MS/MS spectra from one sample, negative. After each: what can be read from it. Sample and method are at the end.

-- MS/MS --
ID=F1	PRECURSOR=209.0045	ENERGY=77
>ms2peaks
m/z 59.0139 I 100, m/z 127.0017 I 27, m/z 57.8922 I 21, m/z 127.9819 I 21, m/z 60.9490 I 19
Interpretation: Probably not a sample metabolite as such: salt cluster ion, C5H7O6Na2-. RT 9.4 min.

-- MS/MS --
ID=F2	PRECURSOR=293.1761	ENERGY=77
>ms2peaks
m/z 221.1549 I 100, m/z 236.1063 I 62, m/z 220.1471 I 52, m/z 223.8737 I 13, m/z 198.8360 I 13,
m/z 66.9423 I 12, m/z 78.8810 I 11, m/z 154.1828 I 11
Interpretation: Tentative formulas, best first: C17H25O4- 0.87. RT 9.4 min.

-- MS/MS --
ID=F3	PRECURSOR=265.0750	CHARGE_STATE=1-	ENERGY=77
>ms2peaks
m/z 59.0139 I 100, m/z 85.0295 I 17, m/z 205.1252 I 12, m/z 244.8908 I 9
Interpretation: Best ion formula, uncertain: C10H17O6S-. This scan alone may not settle the call. RT 9.4 min.
Assigned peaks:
  85.0295: C4H5O2-
  59.0139: C2H3O2-

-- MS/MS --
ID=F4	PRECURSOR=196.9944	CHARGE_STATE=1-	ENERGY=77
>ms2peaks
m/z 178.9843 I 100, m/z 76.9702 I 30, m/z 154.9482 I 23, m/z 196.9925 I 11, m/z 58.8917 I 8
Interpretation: Reads as inorganic or metal-containing ion. This scan alone may not settle the call. RT 9.4 min.

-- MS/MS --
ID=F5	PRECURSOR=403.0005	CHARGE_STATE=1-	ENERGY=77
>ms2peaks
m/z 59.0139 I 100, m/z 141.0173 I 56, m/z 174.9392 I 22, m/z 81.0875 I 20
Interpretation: Probably not a sample metabolite as such: salt cluster ion, C10H15O10Na3K-. This scan alone may not settle the call. RT 9.4 min.

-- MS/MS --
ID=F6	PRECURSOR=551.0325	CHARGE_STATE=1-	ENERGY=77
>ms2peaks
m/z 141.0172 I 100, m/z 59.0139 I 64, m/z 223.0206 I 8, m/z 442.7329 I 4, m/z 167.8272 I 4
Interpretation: Probably not a sample metabolite as such: salt cluster ion, C14H21O14Na6-. RT 9.4 min.

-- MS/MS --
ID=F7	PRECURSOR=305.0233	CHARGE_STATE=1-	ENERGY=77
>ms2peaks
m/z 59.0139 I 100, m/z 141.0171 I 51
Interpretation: Probably not a sample metabolite as such: salt cluster ion, C8H12O8Na3-. RT 9.4 min.

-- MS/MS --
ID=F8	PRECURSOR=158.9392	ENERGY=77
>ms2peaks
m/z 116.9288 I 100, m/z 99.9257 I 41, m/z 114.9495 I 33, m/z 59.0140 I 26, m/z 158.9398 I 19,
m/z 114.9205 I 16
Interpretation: Reads as inorganic or metal-containing ion. RT 9.4 min.

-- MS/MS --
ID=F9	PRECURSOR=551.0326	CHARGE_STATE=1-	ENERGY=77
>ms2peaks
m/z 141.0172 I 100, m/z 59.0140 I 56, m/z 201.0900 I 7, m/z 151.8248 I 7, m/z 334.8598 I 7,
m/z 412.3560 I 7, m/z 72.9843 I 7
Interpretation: Probably not a sample metabolite as such: salt cluster ion, C14H21O14Na6-. This scan alone may not settle the call. RT 9.4 min.

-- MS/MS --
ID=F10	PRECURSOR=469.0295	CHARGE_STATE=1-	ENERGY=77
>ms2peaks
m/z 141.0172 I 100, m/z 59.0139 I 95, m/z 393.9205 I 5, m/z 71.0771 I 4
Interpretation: Probably not a sample metabolite as such: salt cluster ion, C12H18O12Na5-. This scan alone may not settle the call. RT 9.4 min.

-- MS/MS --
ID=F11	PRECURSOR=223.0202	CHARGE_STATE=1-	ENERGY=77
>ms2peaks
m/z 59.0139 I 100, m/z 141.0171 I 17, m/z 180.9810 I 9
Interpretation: Probably not a sample metabolite as such: salt cluster ion, C6H9O6Na2-. RT 9.4 min.

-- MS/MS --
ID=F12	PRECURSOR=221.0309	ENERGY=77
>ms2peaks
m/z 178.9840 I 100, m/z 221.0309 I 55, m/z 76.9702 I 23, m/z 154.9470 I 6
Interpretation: Reads as inorganic or metal-containing ion. RT 9.4 min.

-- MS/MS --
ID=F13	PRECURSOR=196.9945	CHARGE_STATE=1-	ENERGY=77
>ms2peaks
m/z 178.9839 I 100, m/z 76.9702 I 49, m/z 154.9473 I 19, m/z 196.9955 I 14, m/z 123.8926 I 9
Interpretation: Reads as inorganic or metal-containing ion. This scan alone may not settle the call. RT 9.4 min.

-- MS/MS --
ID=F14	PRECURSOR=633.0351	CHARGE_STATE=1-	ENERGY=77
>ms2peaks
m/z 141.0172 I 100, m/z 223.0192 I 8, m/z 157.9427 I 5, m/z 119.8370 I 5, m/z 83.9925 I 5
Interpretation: Probably not a sample metabolite as such: salt cluster ion, C16H24O16Na7-. This scan alone may not settle the call. RT 9.4 min.

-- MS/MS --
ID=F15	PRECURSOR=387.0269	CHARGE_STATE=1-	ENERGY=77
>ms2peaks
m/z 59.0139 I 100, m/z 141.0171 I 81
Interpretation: Probably not a sample metabolite as such: salt cluster ion, C10H15O10Na4-. This scan alone may not settle the call. RT 9.4 min.

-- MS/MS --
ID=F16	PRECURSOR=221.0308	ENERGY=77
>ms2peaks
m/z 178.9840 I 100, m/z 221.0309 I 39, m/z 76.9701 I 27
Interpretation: Reads as inorganic or metal-containing ion. RT 9.4 min.

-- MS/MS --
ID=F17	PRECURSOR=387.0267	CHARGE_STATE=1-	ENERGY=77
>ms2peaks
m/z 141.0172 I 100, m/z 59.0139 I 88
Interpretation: Probably not a sample metabolite as such: salt cluster ion, C10H15O10Na4-. This scan alone may not settle the call. RT 9.4 min.

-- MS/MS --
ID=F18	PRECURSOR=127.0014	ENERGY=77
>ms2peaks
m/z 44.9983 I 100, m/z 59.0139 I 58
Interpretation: Probably not a sample metabolite as such: salt cluster ion, C3H4O4Na-. RT 9.4 min.

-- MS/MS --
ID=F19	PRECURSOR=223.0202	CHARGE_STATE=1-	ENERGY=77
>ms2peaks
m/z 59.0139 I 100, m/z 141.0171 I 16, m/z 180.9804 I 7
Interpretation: Probably not a sample metabolite as such: salt cluster ion, C6H9O6Na2-. RT 9.4 min.

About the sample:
MS platform: Thermo Orbitrap Exploris 240
Run type: pooled QC
This injection: material: Bacterial cells
Dataset: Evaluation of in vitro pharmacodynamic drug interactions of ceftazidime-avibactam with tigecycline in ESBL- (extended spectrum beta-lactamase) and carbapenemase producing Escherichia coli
